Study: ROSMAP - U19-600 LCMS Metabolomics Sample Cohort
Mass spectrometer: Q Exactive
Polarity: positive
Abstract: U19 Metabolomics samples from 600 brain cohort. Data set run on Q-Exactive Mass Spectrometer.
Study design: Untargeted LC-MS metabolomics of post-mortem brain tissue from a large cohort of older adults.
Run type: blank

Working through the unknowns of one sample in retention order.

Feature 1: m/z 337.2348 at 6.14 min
{89.0603, 100};{151.0966, 88} "C6H15O4+";{57.0707, 69} "C4H9+";{125.0212, 52} "C4H6NaO3+";{80.9485, 49};{337.2354, 45} "precursor";{71.0864, 44} "C5H11+";{97.0055, 37};{69.0707, 36} "C5H9+";{90.9774, 34};{85.1019, 34} "C6H13+";{139.0368, 34} "C5H8NaO3+";{97.1018, 27} "C7H13+";{95.0861, 26} "C7H11+";{83.0862, 26} "C6H11+";{55.0551, 22} "C4H7+";{81.0707, 18} "C6H9+";{152.1002, 17}
What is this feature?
Ion formula probably C18H34NaO4+. This ion alone may not settle the call. Confidence 0.75.

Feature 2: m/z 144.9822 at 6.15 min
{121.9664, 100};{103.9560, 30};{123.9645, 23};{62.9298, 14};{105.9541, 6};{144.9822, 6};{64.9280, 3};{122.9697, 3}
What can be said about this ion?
Reads as inorganic or metal-containing ion. Confidence 0.80.

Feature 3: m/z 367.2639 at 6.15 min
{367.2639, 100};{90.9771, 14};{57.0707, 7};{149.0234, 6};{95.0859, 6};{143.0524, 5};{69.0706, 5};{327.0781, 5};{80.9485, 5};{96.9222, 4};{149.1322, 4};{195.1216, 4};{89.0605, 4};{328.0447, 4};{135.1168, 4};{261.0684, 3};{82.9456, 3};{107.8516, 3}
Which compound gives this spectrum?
Low-mass fragments fit 149.0234 C8H5O3+, 95.0859 C7H11+.

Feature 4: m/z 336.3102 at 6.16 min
{89.0603, 100};{151.0966, 60} "C6H15O4+";{90.9771, 31};{57.0707, 28} "C4H9+";{71.0862, 25} "C5H11+";{133.0859, 24};{85.1018, 23} "C6H13+";{125.0212, 21};{80.9485, 20};{81.0705, 17} "C6H9+";{95.0860, 16} "C7H11+";{109.1017, 15} "C8H13+";{83.0862, 14} "C6H11+";{319.2840, 12};{97.1016, 12} "C7H13+";{158.9638, 10};{69.0706, 10} "C5H9+";{139.0366, 9}
What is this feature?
Likely Triethylene Glycol Monododecyl Ether, CCCCCCCCCCCCOCCOCCOCCO or a close isomer (C18H38O4, [M+NH4]+). Likely class: Organooxygen compounds. Confidence 0.74.
Chance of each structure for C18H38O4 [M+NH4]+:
  Triethylene Glycol Monododecyl Ether, CCCCCCCCCCCCOCCOCCOCCO, p=74%
  2-[2-[2-(10-methylundecoxy)ethoxy]ethoxy]ethanol, CC(C)CCCCCCCCCOCCOCCOCCO, p=3%
  none of these, p=23%

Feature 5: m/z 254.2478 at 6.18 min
{254.2478, 100} "precursor";{71.0135, 91};{69.0706, 59} "C5H9+";{57.0707, 49} "C4H9+";{95.0860, 45} "C7H11+";{83.0862, 42} "C6H11+";{97.1017, 34} "C7H13+";{212.2375, 31} "C14H30N+ (C2H2O lost)";{109.1014, 25} "C8H13+";{81.0705, 24} "C6H9+";{121.1014, 22} "C9H13+";{55.0551, 20} "C4H7+";{111.1171, 19} "C8H15+";{71.0863, 19} "C5H11+";{60.0452, 18} "C2H6NO+";{67.0550, 17} "C5H7+";{135.1169, 15} "C10H15+";{97.0653, 13} "C6H9O+"
Identity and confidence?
The ion is C16H32NO+. Confidence 1.00.

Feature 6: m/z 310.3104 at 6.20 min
{310.3104, 100} "precursor";{90.9772, 91};{107.9672, 64};{57.0706, 44} "C4H9+";{69.0706, 41} "C5H9+";{83.0862, 40} "C6H11+";{158.9641, 35};{95.0860, 33} "C7H11+";{85.1018, 32} "C6H13+";{97.1017, 31} "C7H13+";{293.2112, 26};{60.0452, 26} "C2H6NO+";{81.0705, 24} "C6H9+";{71.0863, 24} "C5H11+";{135.1169, 22} "C10H15+";{55.0551, 20} "C4H7+";{268.2999, 20} "C18H38N+ (C2H2O lost)";{67.0549, 20} "C5H7+"
Which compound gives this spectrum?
Ion C20H40NO+, likely [M+H]+ of C20H39NO; structure open. Confidence 0.77.

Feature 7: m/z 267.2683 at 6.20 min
{95.0861, 100} "C7H11+";{83.0862, 97} "C6H11+";{69.0706, 91} "C5H9+";{81.0705, 75} "C6H9+";{97.1017, 72} "C7H13+";{90.9772, 68};{109.1015, 64} "C8H13+";{57.0707, 58} "C4H9+";{226.2528, 47};{111.1172, 36} "C8H15+";{60.0452, 34};{55.0551, 33} "C4H7+";{67.0550, 33} "C5H7+";{71.0863, 32} "C5H11+";{158.9641, 29};{228.2324, 28};{123.1171, 27} "C9H15+";{121.1015, 23} "C9H13+"
Annotation?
Tentatively the lipid FOH 18:2 (C18H34O, [M+H]+). Confidence 0.51.

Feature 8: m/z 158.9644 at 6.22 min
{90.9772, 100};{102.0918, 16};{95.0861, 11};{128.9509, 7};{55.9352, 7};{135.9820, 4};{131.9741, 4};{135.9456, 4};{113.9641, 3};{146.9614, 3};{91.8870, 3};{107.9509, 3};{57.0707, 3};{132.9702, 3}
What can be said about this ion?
Reads as inorganic or metal-containing ion. Confidence 0.80.

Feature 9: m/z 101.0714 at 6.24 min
{59.0612, 100} "C2H7N2+ (C2H2O lost)";{61.0405, 30};{60.0452, 28} "C2H6NO+ (C2H3N lost)";{101.0714, 6} "precursor"
Which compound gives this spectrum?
Ion C4H9N2O+, likely [M+H]+ of C4H8N2O; structure open. Likely class: Carboxylic acids and derivatives. Confidence 0.79.
Chance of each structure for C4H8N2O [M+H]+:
  N-(1-aminoethylidene)acetamide, CC(=O)N=C(C)N, p=20%
  N-(methyliminomethyl)acetamide, CN=CNC(C)=O, p=5%
  none of these, p=75%

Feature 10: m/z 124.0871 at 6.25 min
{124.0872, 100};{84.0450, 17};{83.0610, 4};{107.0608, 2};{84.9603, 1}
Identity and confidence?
Ion formula probably C6H10N3+.

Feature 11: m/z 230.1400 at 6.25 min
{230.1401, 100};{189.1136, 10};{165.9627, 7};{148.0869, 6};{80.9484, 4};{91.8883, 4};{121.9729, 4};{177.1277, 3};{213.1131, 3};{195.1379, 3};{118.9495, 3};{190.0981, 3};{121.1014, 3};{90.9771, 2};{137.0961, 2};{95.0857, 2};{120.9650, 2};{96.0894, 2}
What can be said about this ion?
Ion formula probably C12H16N5+. This scan alone may not settle the call.

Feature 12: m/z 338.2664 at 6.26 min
{338.2668, 100} "precursor";{97.0055, 36};{69.0706, 20} "C5H9+";{80.9485, 14};{95.0860, 14} "C7H11+";{97.1018, 11} "C7H13+";{109.1017, 11} "C8H13+";{57.0707, 11} "C4H9+";{90.9772, 10};{83.0861, 10} "C6H11+";{71.0863, 9} "C5H11+";{125.0211, 9} "C4H6NaO3+";{85.1018, 9} "C6H13+";{81.0707, 7} "C6H9+";{111.1173, 6} "C8H15+";{121.1014, 6} "C9H13+";{60.0452, 6} "C2H6NO+";{135.1171, 5} "C10H15+"
Which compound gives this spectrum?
Ion formula probably C18H37NNaO3+. This ion alone may not settle the call. Confidence 0.75.

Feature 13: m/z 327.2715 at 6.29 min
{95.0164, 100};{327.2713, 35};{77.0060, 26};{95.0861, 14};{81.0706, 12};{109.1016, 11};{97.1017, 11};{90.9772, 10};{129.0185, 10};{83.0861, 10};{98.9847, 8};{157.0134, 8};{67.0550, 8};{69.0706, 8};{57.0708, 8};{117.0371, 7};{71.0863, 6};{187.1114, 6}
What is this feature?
Low-mass fragments fit 109.1016 C8H13+, 97.1017 C7H13+, 95.0861 C7H11+, 83.0861 C6H11+, 81.0706 C6H9+, 69.0706 C5H9+.

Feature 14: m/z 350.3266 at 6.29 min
{151.0966, 100} "C6H15O4+";{89.0603, 74};{133.0861, 11};{152.0998, 7};{107.0707, 4} "C4H11O3+";{57.0707, 4};{90.0636, 4};{71.0863, 3}
What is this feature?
[M+NH4]+ of C19H40O4; a weak lead is 2-[2-(2-tridecoxyethoxy)ethoxy]ethanol, CCCCCCCCCCCCCOCCOCCOCCO or something close to it. Likely class: Organooxygen compounds. Confidence 0.50.
Chance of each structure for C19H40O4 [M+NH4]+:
  2-[2-(2-tridecoxyethoxy)ethoxy]ethanol, CCCCCCCCCCCCCOCCOCCOCCO, p=50%
  2-[2-(2-tridecan-2-yloxyethoxy)ethoxy]ethanol, CCCCCCCCCCCC(C)OCCOCCOCCO, p=9%
  none of these, p=41%

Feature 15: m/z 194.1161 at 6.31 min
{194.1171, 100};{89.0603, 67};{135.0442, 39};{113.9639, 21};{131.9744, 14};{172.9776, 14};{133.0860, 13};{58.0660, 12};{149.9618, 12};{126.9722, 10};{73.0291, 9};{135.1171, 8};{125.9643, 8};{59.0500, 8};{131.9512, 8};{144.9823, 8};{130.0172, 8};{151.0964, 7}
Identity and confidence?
Precursor loses C3H9N to 135.0442. Low-mass fragments fit 135.1171 C10H15+, 133.0860 C6H13O3+, 89.0603 C4H9O2+, 73.0291 C3H5O2+.

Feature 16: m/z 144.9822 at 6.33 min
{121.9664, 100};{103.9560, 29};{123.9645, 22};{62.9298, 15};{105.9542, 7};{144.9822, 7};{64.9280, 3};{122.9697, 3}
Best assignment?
Reads as inorganic or metal-containing ion. Confidence 0.80.

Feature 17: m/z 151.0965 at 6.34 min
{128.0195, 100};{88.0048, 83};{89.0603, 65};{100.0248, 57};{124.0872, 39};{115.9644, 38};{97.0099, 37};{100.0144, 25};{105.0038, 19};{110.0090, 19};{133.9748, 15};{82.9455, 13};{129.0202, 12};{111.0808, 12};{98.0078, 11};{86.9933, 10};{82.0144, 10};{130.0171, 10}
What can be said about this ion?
The ion is C6H15O4+. Much of the strong signal is not assigned to this ion.

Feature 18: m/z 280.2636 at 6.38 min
{90.9772, 100};{85.0290, 76};{83.0862, 67} "C6H11+";{81.0705, 59} "C6H9+";{95.0861, 57} "C7H11+";{69.0706, 55} "C5H9+";{97.1017, 44} "C7H13+";{57.0707, 42} "C4H9+";{109.1016, 37} "C8H13+";{245.2267, 29} "C18H29+ (H2O + NH3 lost)";{240.2682, 24};{107.0860, 24} "C8H11+";{71.0863, 22} "C5H11+";{67.0550, 22} "C5H7+";{121.1015, 21} "C9H13+";{149.1326, 18} "C11H17+";{263.2372, 18} "C18H31O+ (NH3 lost)";{55.0551, 17} "C4H7+"
What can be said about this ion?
The ion is C18H34NO+. Confidence 0.99.

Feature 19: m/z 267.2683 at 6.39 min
{83.0861, 100} "C6H11+";{95.0860, 99} "C7H11+";{69.0706, 82} "C5H9+";{90.9772, 76};{81.0705, 63} "C6H9+";{97.1017, 61} "C7H13+";{109.1016, 61} "C8H13+";{57.0707, 43} "C4H9+";{111.1172, 36} "C8H15+";{55.0550, 33} "C4H7+";{67.0549, 33} "C5H7+";{226.2528, 30};{71.0862, 29} "C5H11+";{123.1171, 25} "C9H15+";{98.9846, 24};{71.0135, 20};{158.9642, 19};{60.0452, 17}
Identity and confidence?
Ion C18H35O+, likely [M+H]+ of C18H34O; structure open. Likely class: Fatty Acyls. Confidence 0.74.

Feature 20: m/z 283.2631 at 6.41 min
{283.2633, 100} "precursor";{95.0861, 98} "C7H11+";{81.0705, 69} "C6H9+";{109.1016, 55} "C8H13+";{69.0706, 51} "C5H9+";{57.0707, 48} "C4H9+";{83.0862, 43} "C6H11+";{71.0862, 35} "C5H11+";{80.9484, 35};{97.1018, 32} "C7H13+";{135.1169, 30} "C10H15+";{67.0550, 30} "C5H7+";{85.1018, 23} "C6H13+";{123.1170, 21} "C9H15+";{55.0551, 21} "C4H7+";{111.1172, 19} "C8H15+";{265.2522, 18};{93.0703, 18} "C7H9+"
Best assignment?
Ion C18H35O2+, likely [M+H]+ of C18H34O2; structure open. Confidence 0.80.

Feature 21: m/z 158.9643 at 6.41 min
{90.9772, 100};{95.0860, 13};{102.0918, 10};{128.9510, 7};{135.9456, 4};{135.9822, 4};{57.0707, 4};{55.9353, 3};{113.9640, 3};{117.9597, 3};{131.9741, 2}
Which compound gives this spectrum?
Reads as inorganic or metal-containing ion. Confidence 0.80.

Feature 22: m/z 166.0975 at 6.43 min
{124.0872, 100} "C6H10N3+ (C2H2O lost)";{84.9603, 86};{166.0975, 49} "precursor";{102.9708, 13};{125.0713, 12} "C6H9N2O+ (C2H3N lost)";{83.0610, 10} "C4H7N2+ (C4H5NO lost)";{125.0906, 10};{148.0871, 10} "C8H10N3+ (H2O lost)";{125.9864, 6};{149.0710, 6} "C8H9N2O+ (NH3 lost)";{143.9970, 5};{107.0608, 5} "C6H7N2+ (C2H5NO lost)";{80.9484, 5};{120.9812, 4};{59.0611, 3};{107.0495, 2};{150.0663, 2};{109.0651, 2}
Best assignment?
Ion C8H12N3O+, likely [M+H]+ of C8H11N3O; structure open. Confidence 0.86.
Chance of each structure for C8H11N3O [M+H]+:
  N-(2,4-diaminophenyl)acetamide, CC(=O)Nc1ccc(N)cc1N, p=8%
  CC(=O)Nc1cnc(C)nc1C (in silico), p=5%
  N-(2,5-dimethylpyrimidin-4-yl)acetamide, CC(=O)Nc1nc(C)ncc1C (in silico), p=3%
  none of these, p=84%

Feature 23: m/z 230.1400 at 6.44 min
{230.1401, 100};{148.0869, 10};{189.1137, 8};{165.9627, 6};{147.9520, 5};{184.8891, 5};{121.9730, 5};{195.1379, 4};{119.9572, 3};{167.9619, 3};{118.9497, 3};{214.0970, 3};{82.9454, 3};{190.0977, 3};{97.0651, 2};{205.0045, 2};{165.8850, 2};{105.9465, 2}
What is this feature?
Ion formula probably C12H16N5+. This scan alone may not settle the call.

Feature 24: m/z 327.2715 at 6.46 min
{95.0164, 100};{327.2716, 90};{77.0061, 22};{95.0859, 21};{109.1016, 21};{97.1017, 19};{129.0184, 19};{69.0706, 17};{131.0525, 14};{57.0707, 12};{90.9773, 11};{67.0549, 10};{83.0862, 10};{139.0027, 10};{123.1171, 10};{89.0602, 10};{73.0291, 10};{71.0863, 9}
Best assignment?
Low-mass fragments fit 123.1171 C9H15+, 109.1016 C8H13+, 97.1017 C7H13+, 95.0859 C7H11+, 89.0602 C4H9O2+, 83.0862 C6H11+, 73.0291 C3H5O2+, 67.0549 C5H7+.

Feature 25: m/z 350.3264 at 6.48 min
{151.0966, 100} "C6H15O4+";{89.0603, 83};{57.0707, 48} "C4H9+";{90.9772, 45};{71.0862, 34} "C5H11+";{73.0291, 26} "C3H5O2+";{85.1018, 24} "C6H13+";{194.1155, 21};{227.2006, 19};{133.0862, 19};{95.0861, 18} "C7H11+";{81.0705, 13} "C6H9+";{152.0997, 12};{81.0192, 12} "CH5O4+";{59.0500, 11} "C3H7O+";{69.0706, 9} "C5H9+";{107.0707, 9} "C4H11O3+";{123.1170, 8} "C9H15+"
What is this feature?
[M+NH4]+ of C19H40O4; a weak lead is 2-[2-(2-tridecoxyethoxy)ethoxy]ethanol, CCCCCCCCCCCCCOCCOCCOCCO or something close to it. Likely class: Organooxygen compounds. Confidence 0.59.
Chance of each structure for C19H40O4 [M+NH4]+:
  2-[2-(2-tridecoxyethoxy)ethoxy]ethanol, CCCCCCCCCCCCCOCCOCCOCCO, p=59%
  2-[2-[2-(11-methyldodecoxy)ethoxy]ethoxy]ethanol, CC(C)CCCCCCCCCCOCCOCCOCCO, p=3%
  none of these, p=38%
